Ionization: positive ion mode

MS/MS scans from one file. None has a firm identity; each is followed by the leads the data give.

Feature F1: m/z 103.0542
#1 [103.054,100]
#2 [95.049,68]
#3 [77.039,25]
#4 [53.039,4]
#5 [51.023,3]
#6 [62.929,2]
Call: Ion formula C8H7+; adduct and structure open.

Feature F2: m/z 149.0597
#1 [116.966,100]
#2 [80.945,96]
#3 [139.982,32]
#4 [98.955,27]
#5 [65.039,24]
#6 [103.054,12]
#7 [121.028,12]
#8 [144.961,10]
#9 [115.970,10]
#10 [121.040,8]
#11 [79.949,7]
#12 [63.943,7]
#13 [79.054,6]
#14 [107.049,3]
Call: Ion formula C9H9O2+; adduct and structure open. Some main peaks are unassigned, so the spectrum may be mixed.

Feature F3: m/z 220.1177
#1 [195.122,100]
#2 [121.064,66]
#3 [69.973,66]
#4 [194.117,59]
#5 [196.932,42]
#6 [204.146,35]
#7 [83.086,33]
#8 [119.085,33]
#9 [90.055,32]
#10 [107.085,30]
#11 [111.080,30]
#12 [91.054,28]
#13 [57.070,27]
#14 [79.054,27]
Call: Ion formula probably C9H18NO5+. Some main peaks are unassigned, so the spectrum may be mixed.

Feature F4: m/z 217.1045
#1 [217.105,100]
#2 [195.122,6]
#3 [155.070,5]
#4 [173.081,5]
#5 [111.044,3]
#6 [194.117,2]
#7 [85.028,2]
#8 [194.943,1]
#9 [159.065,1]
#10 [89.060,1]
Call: Fragments with one fitting formula: 89.060 C4H9O2+. No confident formula. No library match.

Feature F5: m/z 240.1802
#1 [195.122,100] C8H19O5+ (C2H7N lost)
#2 [89.060,18] C4H9O2+
#3 [133.086,13]
#4 [194.117,7]
#5 [177.113,3]
Call: Likely 3,6,9,12-Tetraoxatetradecan-1-ol, CCOCCOCCOCCOCCO (C10H22O5, [M+NH4]+). Likely class: Organooxygen compounds. (p = 0.72).
Structure candidates for C10H22O5 [M+NH4]+, most likely first: 3,6,9,12-Tetraoxatetradecan-1-ol, CCOCCOCCOCCOCCO (72%); something else (28%)

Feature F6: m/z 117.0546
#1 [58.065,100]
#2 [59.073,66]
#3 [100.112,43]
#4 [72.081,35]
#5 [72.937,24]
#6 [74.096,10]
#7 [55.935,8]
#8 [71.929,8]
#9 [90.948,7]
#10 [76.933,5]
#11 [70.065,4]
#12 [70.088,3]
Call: Ion formula probably C5H9O3+. Some main peaks are unassigned, so the spectrum may be mixed.

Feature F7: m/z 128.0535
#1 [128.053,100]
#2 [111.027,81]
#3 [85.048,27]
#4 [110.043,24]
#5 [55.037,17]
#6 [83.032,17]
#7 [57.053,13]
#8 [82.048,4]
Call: Precursor loses NH3 to 111.027, H2O to 110.043, HNCO to 85.048, CH3NO to 83.032. No confident formula. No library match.

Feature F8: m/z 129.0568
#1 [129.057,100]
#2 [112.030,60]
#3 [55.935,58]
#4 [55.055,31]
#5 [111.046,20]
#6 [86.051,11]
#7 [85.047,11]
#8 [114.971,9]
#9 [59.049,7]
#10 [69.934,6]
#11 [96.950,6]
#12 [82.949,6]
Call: Precursor loses NH3 to 112.030, H2O to 111.046, HNCO to 86.051. Fragments with one fitting formula: 59.049 C3H7O+, 55.055 C4H7+. No confident formula. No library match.
